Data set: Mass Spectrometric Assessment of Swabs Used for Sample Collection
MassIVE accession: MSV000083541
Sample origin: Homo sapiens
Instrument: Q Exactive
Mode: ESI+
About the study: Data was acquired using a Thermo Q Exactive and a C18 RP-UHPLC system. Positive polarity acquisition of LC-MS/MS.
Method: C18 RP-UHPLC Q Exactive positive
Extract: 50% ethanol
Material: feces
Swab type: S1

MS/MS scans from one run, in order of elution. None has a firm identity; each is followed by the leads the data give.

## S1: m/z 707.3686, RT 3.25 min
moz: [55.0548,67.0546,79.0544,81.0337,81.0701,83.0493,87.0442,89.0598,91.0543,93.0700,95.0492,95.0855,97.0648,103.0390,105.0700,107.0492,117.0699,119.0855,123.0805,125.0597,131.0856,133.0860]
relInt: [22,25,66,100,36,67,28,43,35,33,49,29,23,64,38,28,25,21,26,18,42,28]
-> Tentative formulas, best first: C30H59O18+ (100% of fragment height). If right, neutral C30H58O18, [M+H]+. Assuming C30H59O18+: fragments: 131.0856 C10H11+, 125.0597 C7H9O2+, 123.0805 C8H11O+, 119.0855 C9H11+, 117.0699 C9H9+, 107.0492 C7H7O+, 105.0700 C8H9+, 103.0390 C4H7O3+, 97.0648 C6H9O+, 95.0855 C7H11+, 95.0492 C6H7O+, 93.0700 C7H9+, 91.0543 C7H7+, 89.0598 C4H9O2+, 87.0442 C4H7O2+, 83.0493 C5H7O+, 81.0701 C6H9+, 81.0337 C5H5O+, 79.0544 C6H7+, 67.0546 C5H7+, 55.0548 C4H7+. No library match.

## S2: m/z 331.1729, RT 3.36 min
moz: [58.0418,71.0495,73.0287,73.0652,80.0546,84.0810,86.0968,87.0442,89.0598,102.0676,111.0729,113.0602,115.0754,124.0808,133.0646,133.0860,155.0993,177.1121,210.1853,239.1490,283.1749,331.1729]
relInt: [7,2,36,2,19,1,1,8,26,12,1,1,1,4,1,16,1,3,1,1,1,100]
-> Fragments with one fitting formula: 89.0598 C4H9O2+, 87.0442 C4H7O2+, 73.0652 C4H9O+, 73.0287 C3H5O2+, 71.0495 C4H7O+. Formula: undetermined. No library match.

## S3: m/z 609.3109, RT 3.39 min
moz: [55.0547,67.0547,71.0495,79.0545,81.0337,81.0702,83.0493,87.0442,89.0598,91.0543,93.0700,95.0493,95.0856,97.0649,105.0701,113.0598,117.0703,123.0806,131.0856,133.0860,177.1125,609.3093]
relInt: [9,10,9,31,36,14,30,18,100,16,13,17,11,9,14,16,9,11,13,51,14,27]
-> Tentative formulas, best first: C28H49O14+ (100% of fragment height). If right, neutral C28H48O14, [M+H]+. Assuming C28H49O14+: fragments: 131.0856 C10H11+, 123.0806 C8H11O+, 117.0703 C9H9+, 113.0598 C6H9O2+, 105.0701 C8H9+, 97.0649 C6H9O+, 95.0856 C7H11+, 95.0493 C6H7O+, 93.0700 C7H9+, 91.0543 C7H7+, 89.0598 C4H9O2+, 87.0442 C4H7O2+, 83.0493 C5H7O+, 81.0702 C6H9+, 81.0337 C5H5O+, 79.0545 C6H7+, 71.0495 C4H7O+, 67.0547 C5H7+, 55.0547 C4H7+. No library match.

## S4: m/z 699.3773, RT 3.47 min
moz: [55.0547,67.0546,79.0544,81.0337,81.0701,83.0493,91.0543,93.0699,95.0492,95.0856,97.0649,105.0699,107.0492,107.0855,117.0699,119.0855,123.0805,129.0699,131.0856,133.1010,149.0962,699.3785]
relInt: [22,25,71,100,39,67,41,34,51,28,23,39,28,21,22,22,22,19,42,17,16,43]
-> Fragments with one fitting formula: 149.0962 C10H13O+, 131.0856 C10H11+, 129.0699 C10H9+, 123.0805 C8H11O+, 119.0855 C9H11+, 117.0699 C9H9+, 107.0855 C8H11+, 107.0492 C7H7O+, 105.0699 C8H9+, 97.0649 C6H9O+, 95.0856 C7H11+, 95.0492 C6H7O+, 93.0699 C7H9+, 91.0543 C7H7+, 83.0493 C5H7O+, 81.0701 C6H9+, 81.0337 C5H5O+, 79.0544 C6H7+, 67.0546 C5H7+, 55.0547 C4H7+. Tentative formulas, best first: C32H59O16+ (100% of fragment height). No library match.

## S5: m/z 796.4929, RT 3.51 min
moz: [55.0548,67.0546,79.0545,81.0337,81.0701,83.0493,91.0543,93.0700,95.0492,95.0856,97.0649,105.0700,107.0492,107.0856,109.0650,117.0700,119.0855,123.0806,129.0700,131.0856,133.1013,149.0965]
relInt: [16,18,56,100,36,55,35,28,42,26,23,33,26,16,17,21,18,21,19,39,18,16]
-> Fragments with one fitting formula: 149.0965 C10H13O+, 131.0856 C10H11+, 129.0700 C10H9+, 123.0806 C8H11O+, 119.0855 C9H11+, 117.0700 C9H9+, 109.0650 C7H9O+, 107.0856 C8H11+, 107.0492 C7H7O+, 105.0700 C8H9+, 97.0649 C6H9O+, 95.0856 C7H11+, 95.0492 C6H7O+, 93.0700 C7H9+, 91.0543 C7H7+, 83.0493 C5H7O+, 81.0701 C6H9+, 81.0337 C5H5O+, 79.0545 C6H7+, 67.0546 C5H7+, 55.0548 C4H7+. Formula: undetermined. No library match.

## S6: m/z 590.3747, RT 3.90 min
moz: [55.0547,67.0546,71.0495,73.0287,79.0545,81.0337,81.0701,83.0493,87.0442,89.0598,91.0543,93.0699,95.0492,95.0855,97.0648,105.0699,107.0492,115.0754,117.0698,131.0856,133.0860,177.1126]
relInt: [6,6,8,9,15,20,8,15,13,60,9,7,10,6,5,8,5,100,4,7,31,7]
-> Fragments with one fitting formula: 131.0856 C10H11+, 115.0754 C6H11O2+, 107.0492 C7H7O+, 105.0699 C8H9+, 97.0648 C6H9O+, 95.0855 C7H11+, 95.0492 C6H7O+, 93.0699 C7H9+, 91.0543 C7H7+, 89.0598 C4H9O2+, 87.0442 C4H7O2+, 83.0493 C5H7O+, 81.0701 C6H9+, 81.0337 C5H5O+, 79.0545 C6H7+, 73.0287 C3H5O2+, 71.0495 C4H7O+, 67.0546 C5H7+, 55.0547 C4H7+. Tentative formulas, best first: C26H56NO13+ (100% of fragment height). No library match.

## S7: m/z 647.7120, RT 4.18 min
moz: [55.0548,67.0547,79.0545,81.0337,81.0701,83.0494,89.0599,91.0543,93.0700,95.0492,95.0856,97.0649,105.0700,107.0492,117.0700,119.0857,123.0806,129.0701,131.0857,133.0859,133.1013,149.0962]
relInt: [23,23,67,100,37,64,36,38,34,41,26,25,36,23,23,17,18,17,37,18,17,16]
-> Fragments with one fitting formula: 149.0962 C10H13O+, 131.0857 C10H11+, 129.0701 C10H9+, 123.0806 C8H11O+, 119.0857 C9H11+, 117.0700 C9H9+, 107.0492 C7H7O+, 105.0700 C8H9+, 97.0649 C6H9O+, 95.0856 C7H11+, 95.0492 C6H7O+, 93.0700 C7H9+, 91.0543 C7H7+, 89.0599 C4H9O2+, 83.0494 C5H7O+, 81.0701 C6H9+, 81.0337 C5H5O+, 79.0545 C6H7+, 67.0547 C5H7+, 55.0548 C4H7+. Formula: undetermined. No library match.

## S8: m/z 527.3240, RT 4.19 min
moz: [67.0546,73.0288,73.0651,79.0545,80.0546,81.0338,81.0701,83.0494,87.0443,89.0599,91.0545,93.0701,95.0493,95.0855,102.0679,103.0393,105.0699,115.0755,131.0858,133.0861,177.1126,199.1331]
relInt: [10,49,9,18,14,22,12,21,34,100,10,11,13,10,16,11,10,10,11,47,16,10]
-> Fragments with one fitting formula: 131.0858 C10H11+, 115.0755 C6H11O2+, 105.0699 C8H9+, 103.0393 C4H7O3+, 95.0855 C7H11+, 95.0493 C6H7O+, 93.0701 C7H9+, 91.0545 C7H7+, 89.0599 C4H9O2+, 87.0443 C4H7O2+, 83.0494 C5H7O+, 81.0701 C6H9+, 81.0338 C5H5O+, 79.0545 C6H7+, 73.0651 C4H9O+, 73.0288 C3H5O2+, 67.0546 C5H7+. Tentative formulas, best first: C25H51O9S+ (96% of fragment height). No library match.

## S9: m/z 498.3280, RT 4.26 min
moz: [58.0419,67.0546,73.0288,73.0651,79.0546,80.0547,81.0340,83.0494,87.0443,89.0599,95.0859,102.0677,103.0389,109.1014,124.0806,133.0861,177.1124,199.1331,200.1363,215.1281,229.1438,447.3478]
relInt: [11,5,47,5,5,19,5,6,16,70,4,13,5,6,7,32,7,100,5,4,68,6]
annotation: [null,"C5H7+","C3H5O2+","C4H9O+","C6H7+",null,"C5H5O+","C5H7O+","C4H7O2+","C4H9O2+","C7H11+",null,"C4H7O3+","C8H13+",null,null,null,"C11H19O3+",null,"C11H19O4+","C12H21O4+",null]
-> Likely formula C23H44O10 ([M+NH4]+, ion C23H48NO10+). Confidence 0.79.

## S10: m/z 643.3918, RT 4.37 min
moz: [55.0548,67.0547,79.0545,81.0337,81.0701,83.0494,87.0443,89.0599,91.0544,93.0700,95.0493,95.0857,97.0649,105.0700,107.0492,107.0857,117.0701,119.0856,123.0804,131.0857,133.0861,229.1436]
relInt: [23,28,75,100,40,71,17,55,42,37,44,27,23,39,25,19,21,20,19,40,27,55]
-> Fragments with one fitting formula: 131.0857 C10H11+, 123.0804 C8H11O+, 119.0856 C9H11+, 117.0701 C9H9+, 107.0857 C8H11+, 107.0492 C7H7O+, 105.0700 C8H9+, 97.0649 C6H9O+, 95.0857 C7H11+, 95.0493 C6H7O+, 93.0700 C7H9+, 91.0544 C7H7+, 89.0599 C4H9O2+, 87.0443 C4H7O2+, 83.0494 C5H7O+, 81.0701 C6H9+, 81.0337 C5H5O+, 79.0545 C6H7+, 67.0547 C5H7+, 55.0548 C4H7+. Formula: undetermined. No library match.

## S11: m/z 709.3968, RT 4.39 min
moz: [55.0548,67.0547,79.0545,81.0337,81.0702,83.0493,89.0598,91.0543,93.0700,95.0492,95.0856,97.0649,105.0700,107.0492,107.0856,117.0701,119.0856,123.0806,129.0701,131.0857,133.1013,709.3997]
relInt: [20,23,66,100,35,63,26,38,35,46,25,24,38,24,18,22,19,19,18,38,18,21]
annotation: ["C4H7+","C5H7+","C6H7+","C5H5O+","C6H9+","C5H7O+","C4H9O2+","C7H7+","C7H9+","C6H7O+","C7H11+","C6H9O+","C8H9+","C7H7O+","C8H11+","C9H9+","C9H11+","C8H11O+","C10H9+","C10H11+",null,"C32H62NaO15+ precursor"]
-> Likely formula C32H62O15 ([M+Na]+, ion C32H62NaO15+). Confidence 0.76.
Ranked candidates for C32H62O15 [M+Na]+: CCCCCCCC(=O)OCCOCCOCCOCCOCCOCCOCCOCCOCCOCCOCCOCC(=O)O, p=10%; CCCCC(CC)C(=O)OCCOCCOCCOCCOCCOCCOCCOCCOCCOCCOCCOCC(=O)O, p=10%; not listed, p=80%

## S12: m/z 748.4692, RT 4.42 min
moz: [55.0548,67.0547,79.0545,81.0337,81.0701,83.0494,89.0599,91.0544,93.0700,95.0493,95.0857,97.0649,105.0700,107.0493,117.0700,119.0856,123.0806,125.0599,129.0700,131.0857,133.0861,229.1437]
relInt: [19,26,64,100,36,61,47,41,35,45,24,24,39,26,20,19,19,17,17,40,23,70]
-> Fragments with one fitting formula: 131.0857 C10H11+, 129.0700 C10H9+, 125.0599 C7H9O2+, 123.0806 C8H11O+, 119.0856 C9H11+, 117.0700 C9H9+, 107.0493 C7H7O+, 105.0700 C8H9+, 97.0649 C6H9O+, 95.0857 C7H11+, 95.0493 C6H7O+, 93.0700 C7H9+, 91.0544 C7H7+, 89.0599 C4H9O2+, 83.0494 C5H7O+, 81.0701 C6H9+, 81.0337 C5H5O+, 79.0545 C6H7+, 67.0547 C5H7+, 55.0548 C4H7+. Tentative formulas, best first: C34H70NO16+ (100% of fragment height). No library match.

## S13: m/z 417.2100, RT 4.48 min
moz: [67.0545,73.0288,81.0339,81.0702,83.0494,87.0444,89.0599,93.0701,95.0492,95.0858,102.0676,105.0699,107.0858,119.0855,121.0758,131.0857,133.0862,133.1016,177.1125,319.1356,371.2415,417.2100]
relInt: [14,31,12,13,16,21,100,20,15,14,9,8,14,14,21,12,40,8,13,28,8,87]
annotation: ["C5H7+","C3H5O2+","C5H5O+","C6H9+","C5H7O+","C4H7O2+","C4H9O2+","C7H9+","C6H7O+","C7H11+",null,"C8H9+","C8H11+","C9H11+",null,"C10H11+",null,null,null,"C12H24NaO8+ (C6H10O lost)",null,"C18H34NaO9+ precursor"]
-> Likely formula C18H34O9 ([M+Na]+, ion C18H34NaO9+). Confidence 0.73.
Ranked candidates for C18H34O9 [M+Na]+: CCCCCC(=O)OCCOCCOCCOCCOCCOCC(=O)O, p=10%; not listed, p=90%

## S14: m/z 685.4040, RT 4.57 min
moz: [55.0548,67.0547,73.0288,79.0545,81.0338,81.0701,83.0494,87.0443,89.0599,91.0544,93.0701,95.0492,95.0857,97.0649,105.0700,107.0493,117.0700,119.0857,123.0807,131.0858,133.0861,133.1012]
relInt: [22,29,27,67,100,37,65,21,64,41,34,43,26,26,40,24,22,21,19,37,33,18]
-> Fragments with one fitting formula: 131.0858 C10H11+, 123.0807 C8H11O+, 119.0857 C9H11+, 117.0700 C9H9+, 107.0493 C7H7O+, 105.0700 C8H9+, 97.0649 C6H9O+, 95.0857 C7H11+, 95.0492 C6H7O+, 93.0701 C7H9+, 91.0544 C7H7+, 89.0599 C4H9O2+, 87.0443 C4H7O2+, 83.0494 C5H7O+, 81.0701 C6H9+, 81.0338 C5H5O+, 79.0545 C6H7+, 73.0288 C3H5O2+, 67.0547 C5H7+, 55.0548 C4H7+. Formula: undetermined. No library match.

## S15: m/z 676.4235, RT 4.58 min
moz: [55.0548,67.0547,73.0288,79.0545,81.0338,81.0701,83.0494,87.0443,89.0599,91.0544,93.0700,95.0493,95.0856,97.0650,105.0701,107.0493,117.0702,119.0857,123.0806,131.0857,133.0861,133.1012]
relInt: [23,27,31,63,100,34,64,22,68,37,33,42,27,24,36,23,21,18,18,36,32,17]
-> Fragments with one fitting formula: 131.0857 C10H11+, 123.0806 C8H11O+, 119.0857 C9H11+, 117.0702 C9H9+, 107.0493 C7H7O+, 105.0701 C8H9+, 97.0650 C6H9O+, 95.0856 C7H11+, 95.0493 C6H7O+, 93.0700 C7H9+, 91.0544 C7H7+, 89.0599 C4H9O2+, 87.0443 C4H7O2+, 83.0494 C5H7O+, 81.0701 C6H9+, 81.0338 C5H5O+, 79.0545 C6H7+, 73.0288 C3H5O2+, 67.0547 C5H7+, 55.0548 C4H7+. Tentative formulas, best first: C34H62NO12+ (100% of fragment height). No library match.

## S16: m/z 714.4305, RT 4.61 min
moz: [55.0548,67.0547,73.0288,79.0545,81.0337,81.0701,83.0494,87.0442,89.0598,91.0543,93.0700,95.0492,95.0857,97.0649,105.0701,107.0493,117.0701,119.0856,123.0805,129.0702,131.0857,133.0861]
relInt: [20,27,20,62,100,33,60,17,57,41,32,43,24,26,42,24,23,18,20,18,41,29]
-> Fragments with one fitting formula: 131.0857 C10H11+, 129.0702 C10H9+, 123.0805 C8H11O+, 119.0856 C9H11+, 117.0701 C9H9+, 107.0493 C7H7O+, 105.0701 C8H9+, 97.0649 C6H9O+, 95.0857 C7H11+, 95.0492 C6H7O+, 93.0700 C7H9+, 91.0543 C7H7+, 89.0598 C4H9O2+, 87.0442 C4H7O2+, 83.0494 C5H7O+, 81.0701 C6H9+, 81.0337 C5H5O+, 79.0545 C6H7+, 73.0288 C3H5O2+, 67.0547 C5H7+, 55.0548 C4H7+. Formula: undetermined. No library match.

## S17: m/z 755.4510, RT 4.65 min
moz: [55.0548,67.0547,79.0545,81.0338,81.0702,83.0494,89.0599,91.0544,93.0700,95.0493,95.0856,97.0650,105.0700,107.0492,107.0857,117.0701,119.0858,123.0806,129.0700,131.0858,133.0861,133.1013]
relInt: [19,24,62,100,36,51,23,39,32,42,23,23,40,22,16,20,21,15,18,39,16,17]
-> Fragments with one fitting formula: 131.0858 C10H11+, 129.0700 C10H9+, 123.0806 C8H11O+, 119.0858 C9H11+, 117.0701 C9H9+, 107.0857 C8H11+, 107.0492 C7H7O+, 105.0700 C8H9+, 97.0650 C6H9O+, 95.0856 C7H11+, 95.0493 C6H7O+, 93.0700 C7H9+, 91.0544 C7H7+, 89.0599 C4H9O2+, 83.0494 C5H7O+, 81.0702 C6H9+, 81.0338 C5H5O+, 79.0545 C6H7+, 67.0547 C5H7+, 55.0548 C4H7+. Formula: undetermined. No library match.

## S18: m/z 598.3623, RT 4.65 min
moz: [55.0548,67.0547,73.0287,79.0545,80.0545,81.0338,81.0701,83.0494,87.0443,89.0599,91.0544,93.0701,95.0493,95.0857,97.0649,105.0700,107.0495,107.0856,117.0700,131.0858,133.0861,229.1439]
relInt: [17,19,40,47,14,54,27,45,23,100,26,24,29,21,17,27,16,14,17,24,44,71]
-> Fragments with one fitting formula: 131.0858 C10H11+, 117.0700 C9H9+, 107.0856 C8H11+, 107.0495 C7H7O+, 105.0700 C8H9+, 97.0649 C6H9O+, 95.0857 C7H11+, 95.0493 C6H7O+, 93.0701 C7H9+, 91.0544 C7H7+, 89.0599 C4H9O2+, 87.0443 C4H7O2+, 83.0494 C5H7O+, 81.0701 C6H9+, 81.0338 C5H5O+, 79.0545 C6H7+, 73.0287 C3H5O2+, 67.0547 C5H7+, 55.0548 C4H7+. Formula: undetermined. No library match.

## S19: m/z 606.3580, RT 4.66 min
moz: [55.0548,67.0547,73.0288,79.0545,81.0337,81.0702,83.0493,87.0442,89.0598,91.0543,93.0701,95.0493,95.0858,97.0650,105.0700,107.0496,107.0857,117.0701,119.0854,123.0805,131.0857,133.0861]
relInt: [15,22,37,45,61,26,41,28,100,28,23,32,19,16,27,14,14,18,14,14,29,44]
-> Fragments with one fitting formula: 131.0857 C10H11+, 123.0805 C8H11O+, 119.0854 C9H11+, 117.0701 C9H9+, 107.0857 C8H11+, 107.0496 C7H7O+, 105.0700 C8H9+, 97.0650 C6H9O+, 95.0858 C7H11+, 95.0493 C6H7O+, 93.0701 C7H9+, 91.0543 C7H7+, 89.0598 C4H9O2+, 87.0442 C4H7O2+, 83.0493 C5H7O+, 81.0702 C6H9+, 81.0337 C5H5O+, 79.0545 C6H7+, 73.0288 C3H5O2+, 67.0547 C5H7+, 55.0548 C4H7+. Formula: undetermined. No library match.

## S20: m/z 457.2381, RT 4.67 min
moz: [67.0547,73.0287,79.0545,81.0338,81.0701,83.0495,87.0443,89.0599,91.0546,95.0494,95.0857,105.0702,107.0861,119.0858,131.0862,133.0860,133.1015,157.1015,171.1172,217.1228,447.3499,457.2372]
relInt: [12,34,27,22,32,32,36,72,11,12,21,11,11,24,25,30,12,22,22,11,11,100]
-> Fragments with one fitting formula: 171.1172 C13H15+, 157.1015 C12H13+, 131.0862 C10H11+, 119.0858 C9H11+, 107.0861 C8H11+, 105.0702 C8H9+, 95.0857 C7H11+, 95.0494 C6H7O+, 91.0546 C7H7+, 89.0599 C4H9O2+, 87.0443 C4H7O2+, 83.0495 C5H7O+, 81.0701 C6H9+, 81.0338 C5H5O+, 79.0545 C6H7+, 73.0287 C3H5O2+, 67.0547 C5H7+. Tentative formulas, best first: C18H37N2O11+ (97% of fragment height). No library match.

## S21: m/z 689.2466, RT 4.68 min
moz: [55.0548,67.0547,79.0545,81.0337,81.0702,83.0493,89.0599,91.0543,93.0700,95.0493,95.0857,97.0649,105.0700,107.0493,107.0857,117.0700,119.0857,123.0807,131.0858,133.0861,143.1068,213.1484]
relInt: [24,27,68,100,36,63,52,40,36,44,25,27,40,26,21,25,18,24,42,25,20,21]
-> Fragments with one fitting formula: 143.1068 C8H15O2+, 131.0858 C10H11+, 123.0807 C8H11O+, 119.0857 C9H11+, 117.0700 C9H9+, 107.0857 C8H11+, 107.0493 C7H7O+, 105.0700 C8H9+, 97.0649 C6H9O+, 95.0857 C7H11+, 95.0493 C6H7O+, 93.0700 C7H9+, 91.0543 C7H7+, 89.0599 C4H9O2+, 83.0493 C5H7O+, 81.0702 C6H9+, 81.0337 C5H5O+, 79.0545 C6H7+, 67.0547 C5H7+, 55.0548 C4H7+. Tentative formulas, best first: C27H45O20+ (100% of fragment height); C31H45O15S+ (100% of fragment height). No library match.

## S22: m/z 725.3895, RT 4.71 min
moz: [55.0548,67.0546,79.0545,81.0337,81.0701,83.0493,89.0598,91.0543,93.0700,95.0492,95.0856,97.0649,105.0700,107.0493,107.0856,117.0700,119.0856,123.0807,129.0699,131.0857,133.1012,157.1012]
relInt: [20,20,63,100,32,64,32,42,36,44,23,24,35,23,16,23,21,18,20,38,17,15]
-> Tentative formulas, best first: C41H57O11+ (100% of fragment height). If right, neutral C41H56O11, [M+H]+. Assuming C41H57O11+: fragments: 157.1012 C12H13+, 131.0857 C10H11+, 129.0699 C10H9+, 123.0807 C8H11O+, 119.0856 C9H11+, 117.0700 C9H9+, 107.0856 C8H11+, 107.0493 C7H7O+, 105.0700 C8H9+, 97.0649 C6H9O+, 95.0856 C7H11+, 95.0492 C6H7O+, 93.0700 C7H9+, 91.0543 C7H7+, 83.0493 C5H7O+, 81.0701 C6H9+, 81.0337 C5H5O+, 79.0545 C6H7+, 67.0546 C5H7+, 55.0548 C4H7+. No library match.
